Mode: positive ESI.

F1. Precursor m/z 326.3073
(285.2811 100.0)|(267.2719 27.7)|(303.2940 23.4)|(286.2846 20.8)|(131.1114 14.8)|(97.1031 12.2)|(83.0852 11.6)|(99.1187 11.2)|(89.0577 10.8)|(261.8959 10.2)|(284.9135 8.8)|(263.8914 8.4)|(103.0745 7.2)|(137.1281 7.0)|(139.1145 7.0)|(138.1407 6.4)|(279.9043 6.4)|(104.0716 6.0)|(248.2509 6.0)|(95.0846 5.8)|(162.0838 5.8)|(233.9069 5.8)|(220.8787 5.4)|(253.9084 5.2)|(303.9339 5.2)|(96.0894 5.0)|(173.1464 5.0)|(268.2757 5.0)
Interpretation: Best ion formula, uncertain: C20H40NO2+. Eluted at 519 s.
Annotated peaks: 285.2811 = C18H37O2+ (loss of C2H3N); 267.2719 = C18H35O+ (loss of C2H5NO); 104.0716 = C4H10NO2+; 99.1187 = C7H15+; 97.1031 = C7H13+; 83.0852 = C6H11+

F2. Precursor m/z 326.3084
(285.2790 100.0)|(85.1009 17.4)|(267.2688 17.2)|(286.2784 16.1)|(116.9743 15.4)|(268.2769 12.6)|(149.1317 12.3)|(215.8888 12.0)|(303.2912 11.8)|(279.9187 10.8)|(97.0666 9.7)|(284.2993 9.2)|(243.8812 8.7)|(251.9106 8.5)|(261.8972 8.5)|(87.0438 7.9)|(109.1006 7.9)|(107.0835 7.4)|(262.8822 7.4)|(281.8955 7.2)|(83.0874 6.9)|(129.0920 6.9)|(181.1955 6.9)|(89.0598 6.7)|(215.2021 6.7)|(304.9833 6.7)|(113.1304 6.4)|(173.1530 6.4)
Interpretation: Best ion formula, uncertain: C20H40NO2+. Eluted at 519 s.
Annotated peaks: 286.2784 = C17H36NO2+ (loss of C3H4); 285.2790 = C18H37O2+ (loss of C2H3N); 284.2993 = C18H38NO+ (loss of C2H2O); 267.2688 = C18H35O+ (loss of C2H5NO); 215.2021 = C13H27O2+; 181.1955 = C13H25+; 129.0920 = C7H13O2+; 97.0666 = C6H9O+; 87.0438 = C4H7O2+; 85.1009 = C6H13+; 83.0874 = C6H11+

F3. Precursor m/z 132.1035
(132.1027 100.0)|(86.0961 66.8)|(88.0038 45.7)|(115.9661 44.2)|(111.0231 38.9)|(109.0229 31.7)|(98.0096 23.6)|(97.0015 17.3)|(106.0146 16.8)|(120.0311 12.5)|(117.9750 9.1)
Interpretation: Likely formula C6H13NO2 ([M+H]+, ion C6H14NO2+). Much of the strong signal is not assigned to this ion. Eluted at 535 s.

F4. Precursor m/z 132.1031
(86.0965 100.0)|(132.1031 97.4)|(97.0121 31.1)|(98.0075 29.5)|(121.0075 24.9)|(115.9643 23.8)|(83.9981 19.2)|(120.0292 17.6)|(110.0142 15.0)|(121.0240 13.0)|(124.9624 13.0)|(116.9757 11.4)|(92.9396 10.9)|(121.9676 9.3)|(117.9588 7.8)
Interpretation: Ion formula C6H14NO2+; adduct and structure open. A better scan would help confirm this. Eluted at 538 s.

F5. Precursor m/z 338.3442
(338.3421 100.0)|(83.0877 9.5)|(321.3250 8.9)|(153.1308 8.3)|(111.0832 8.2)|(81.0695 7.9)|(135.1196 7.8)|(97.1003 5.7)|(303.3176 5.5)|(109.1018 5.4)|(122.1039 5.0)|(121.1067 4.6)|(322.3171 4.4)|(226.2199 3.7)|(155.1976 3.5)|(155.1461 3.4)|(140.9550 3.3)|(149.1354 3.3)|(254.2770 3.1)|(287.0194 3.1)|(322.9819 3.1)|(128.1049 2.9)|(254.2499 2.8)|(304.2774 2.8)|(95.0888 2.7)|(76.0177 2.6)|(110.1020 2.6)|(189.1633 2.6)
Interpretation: Best ion formula, uncertain: C22H44NO+. Eluted at 538 s.

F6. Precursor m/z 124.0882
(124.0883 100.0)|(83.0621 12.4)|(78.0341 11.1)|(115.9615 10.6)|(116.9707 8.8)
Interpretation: Best ion formula, uncertain: C6H10N3+. A better scan would help confirm this. Eluted at 541 s.
Annotated peaks: 124.0883 = C6H10N3+ (precursor); 83.0621 = C4H7N2+ (loss of C2H3N); 78.0341 = C5H4N+ (loss of CH6N2)

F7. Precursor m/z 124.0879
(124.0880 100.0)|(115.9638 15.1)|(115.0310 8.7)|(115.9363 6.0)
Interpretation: Ion formula C6H10N3+; adduct and structure open. A better scan would help confirm this. Eluted at 543 s.

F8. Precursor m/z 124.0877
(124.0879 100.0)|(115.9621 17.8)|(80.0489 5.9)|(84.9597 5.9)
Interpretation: Likely formula C6H9N3 ([M+H]+, ion C6H10N3+). Eluted at 543 s.

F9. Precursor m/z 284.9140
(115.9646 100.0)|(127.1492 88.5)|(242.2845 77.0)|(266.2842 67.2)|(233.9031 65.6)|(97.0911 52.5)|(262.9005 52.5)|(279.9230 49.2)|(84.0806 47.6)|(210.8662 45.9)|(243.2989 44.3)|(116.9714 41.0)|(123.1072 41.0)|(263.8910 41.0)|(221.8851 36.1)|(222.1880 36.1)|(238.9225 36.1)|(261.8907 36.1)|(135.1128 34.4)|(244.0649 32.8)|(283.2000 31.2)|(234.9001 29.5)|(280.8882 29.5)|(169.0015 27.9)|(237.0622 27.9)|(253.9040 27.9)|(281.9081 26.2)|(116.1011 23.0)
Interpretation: Low-mass fragments fit 84.0806 C5H10N+. Often a marker: 84.0806 (lysine or pipecolate immonium); isomers are possible. No formula scored well. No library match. Eluted at 545 s.

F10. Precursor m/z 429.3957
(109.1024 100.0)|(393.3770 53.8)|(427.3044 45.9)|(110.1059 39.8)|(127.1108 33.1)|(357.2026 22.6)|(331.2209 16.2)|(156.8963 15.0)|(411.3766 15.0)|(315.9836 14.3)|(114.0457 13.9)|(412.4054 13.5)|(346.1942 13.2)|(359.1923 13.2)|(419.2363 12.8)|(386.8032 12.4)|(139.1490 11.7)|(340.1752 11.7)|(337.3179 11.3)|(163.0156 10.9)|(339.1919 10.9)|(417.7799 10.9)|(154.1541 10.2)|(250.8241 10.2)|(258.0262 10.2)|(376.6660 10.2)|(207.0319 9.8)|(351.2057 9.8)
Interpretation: Best ion formula, uncertain: C26H53O4+. Much of the strong signal is not assigned to this ion. Eluted at 546 s.

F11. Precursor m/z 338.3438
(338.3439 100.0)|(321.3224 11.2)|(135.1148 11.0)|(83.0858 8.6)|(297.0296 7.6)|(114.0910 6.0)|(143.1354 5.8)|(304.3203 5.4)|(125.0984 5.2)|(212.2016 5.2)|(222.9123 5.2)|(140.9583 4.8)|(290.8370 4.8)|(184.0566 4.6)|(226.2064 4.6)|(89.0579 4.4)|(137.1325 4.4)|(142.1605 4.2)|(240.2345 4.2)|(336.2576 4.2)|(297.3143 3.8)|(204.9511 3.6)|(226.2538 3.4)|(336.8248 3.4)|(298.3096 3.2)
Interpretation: Ion formula C22H44NO+; adduct and structure open. A better scan would help confirm this. Eluted at 548 s.

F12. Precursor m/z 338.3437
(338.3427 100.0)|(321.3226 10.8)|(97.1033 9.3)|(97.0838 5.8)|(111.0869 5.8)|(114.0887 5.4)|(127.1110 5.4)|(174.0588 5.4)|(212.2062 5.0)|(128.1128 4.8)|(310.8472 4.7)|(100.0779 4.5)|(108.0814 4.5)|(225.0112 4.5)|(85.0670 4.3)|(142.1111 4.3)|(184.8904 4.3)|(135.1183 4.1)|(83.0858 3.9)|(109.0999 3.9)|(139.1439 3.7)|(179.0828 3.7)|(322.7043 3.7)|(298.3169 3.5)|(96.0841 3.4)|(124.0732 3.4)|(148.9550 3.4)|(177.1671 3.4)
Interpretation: Best ion formula, uncertain: C22H44NO+. Eluted at 549 s.

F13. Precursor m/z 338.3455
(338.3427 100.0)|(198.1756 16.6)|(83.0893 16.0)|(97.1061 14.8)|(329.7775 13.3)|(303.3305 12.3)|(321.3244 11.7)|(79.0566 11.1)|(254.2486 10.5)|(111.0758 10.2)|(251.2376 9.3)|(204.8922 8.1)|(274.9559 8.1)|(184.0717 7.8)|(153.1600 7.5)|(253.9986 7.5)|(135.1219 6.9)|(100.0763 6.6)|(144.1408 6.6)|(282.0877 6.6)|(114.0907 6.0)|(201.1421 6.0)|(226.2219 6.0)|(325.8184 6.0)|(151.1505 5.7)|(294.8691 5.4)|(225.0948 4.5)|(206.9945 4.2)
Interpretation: Low-mass fragments fit 151.1505 C11H19+, 144.1408 C8H18NO+. No formula scored well. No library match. Eluted at 550 s.

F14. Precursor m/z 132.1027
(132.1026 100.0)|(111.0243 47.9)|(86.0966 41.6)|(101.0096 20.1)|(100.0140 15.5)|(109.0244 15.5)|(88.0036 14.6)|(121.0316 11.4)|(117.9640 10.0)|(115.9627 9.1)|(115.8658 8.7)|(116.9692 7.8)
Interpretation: Ion formula C6H14NO2+; adduct and structure open. A better scan would help confirm this. Eluted at 551 s.

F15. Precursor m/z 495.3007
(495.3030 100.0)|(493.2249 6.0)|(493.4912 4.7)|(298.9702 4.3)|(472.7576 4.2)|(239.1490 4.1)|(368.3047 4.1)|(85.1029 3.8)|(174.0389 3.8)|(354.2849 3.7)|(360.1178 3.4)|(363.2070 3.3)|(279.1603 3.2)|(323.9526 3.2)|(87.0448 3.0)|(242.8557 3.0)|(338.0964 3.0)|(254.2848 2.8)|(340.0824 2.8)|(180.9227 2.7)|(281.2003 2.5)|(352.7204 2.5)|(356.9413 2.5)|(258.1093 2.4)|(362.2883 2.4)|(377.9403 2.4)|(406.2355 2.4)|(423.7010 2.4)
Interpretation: Ion formula C29H45NaO3P+; adduct and structure open. Another ion of the same compound would help confirm this. Eluted at 554 s.

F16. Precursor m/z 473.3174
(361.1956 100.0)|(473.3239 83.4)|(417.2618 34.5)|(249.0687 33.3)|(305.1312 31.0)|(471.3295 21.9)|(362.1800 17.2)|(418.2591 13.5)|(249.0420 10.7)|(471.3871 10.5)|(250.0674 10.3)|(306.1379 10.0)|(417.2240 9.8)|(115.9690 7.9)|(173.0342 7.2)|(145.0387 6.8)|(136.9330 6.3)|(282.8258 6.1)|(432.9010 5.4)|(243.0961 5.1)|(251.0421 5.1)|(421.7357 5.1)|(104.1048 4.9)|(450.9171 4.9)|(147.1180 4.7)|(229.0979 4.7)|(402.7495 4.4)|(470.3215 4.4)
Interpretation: Best ion formula, uncertain: C31H41N2O2+. Another ion of the same compound would help confirm this. Eluted at 555 s.
Annotated peaks: 473.3239 = C31H41N2O2+ (precursor); 361.1956 = C23H25N2O2+; 305.1312 = C19H17N2O2+; 249.0687 = C15H9N2O2+; 229.0979 = C13H13N2O2+; 147.1180 = C11H15+

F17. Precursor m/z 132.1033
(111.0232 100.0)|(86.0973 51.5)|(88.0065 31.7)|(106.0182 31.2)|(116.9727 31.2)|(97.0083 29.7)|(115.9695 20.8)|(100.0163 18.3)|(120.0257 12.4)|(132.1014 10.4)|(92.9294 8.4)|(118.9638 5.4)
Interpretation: Ion formula C6H14NO2+; adduct and structure open. A better scan would help confirm this. Much of the strong signal is not assigned to this ion. Eluted at 556 s.

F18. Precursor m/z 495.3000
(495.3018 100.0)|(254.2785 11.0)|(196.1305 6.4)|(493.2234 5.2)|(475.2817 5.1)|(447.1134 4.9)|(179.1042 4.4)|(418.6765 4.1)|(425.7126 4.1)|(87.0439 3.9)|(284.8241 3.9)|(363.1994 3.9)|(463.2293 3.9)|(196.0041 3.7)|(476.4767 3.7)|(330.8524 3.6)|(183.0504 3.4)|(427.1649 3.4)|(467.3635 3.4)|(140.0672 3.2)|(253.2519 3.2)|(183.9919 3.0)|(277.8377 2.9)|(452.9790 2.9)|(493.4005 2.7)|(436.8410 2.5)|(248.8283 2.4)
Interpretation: Best ion formula, uncertain: C31H40N2NaO2+. Another ion of the same compound would help confirm this. Eluted at 556 s.

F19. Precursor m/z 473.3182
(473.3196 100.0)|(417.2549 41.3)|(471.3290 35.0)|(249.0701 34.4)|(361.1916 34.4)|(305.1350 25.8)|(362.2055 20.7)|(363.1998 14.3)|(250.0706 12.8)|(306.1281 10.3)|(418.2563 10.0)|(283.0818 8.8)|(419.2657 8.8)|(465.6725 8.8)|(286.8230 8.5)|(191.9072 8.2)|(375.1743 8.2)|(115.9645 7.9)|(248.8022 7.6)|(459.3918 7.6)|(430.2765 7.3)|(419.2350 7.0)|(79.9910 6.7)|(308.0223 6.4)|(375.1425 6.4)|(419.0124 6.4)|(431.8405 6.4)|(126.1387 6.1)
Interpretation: Ion formula C29H46O3P+; adduct and structure open. A better scan would help confirm this. Eluted at 556 s.

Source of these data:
Organism: Mus musculus
Acquired on: Bruker impact HD (Q-TOF)
Sample: material: maternal brain; time: embryonic day 17.5
Dataset: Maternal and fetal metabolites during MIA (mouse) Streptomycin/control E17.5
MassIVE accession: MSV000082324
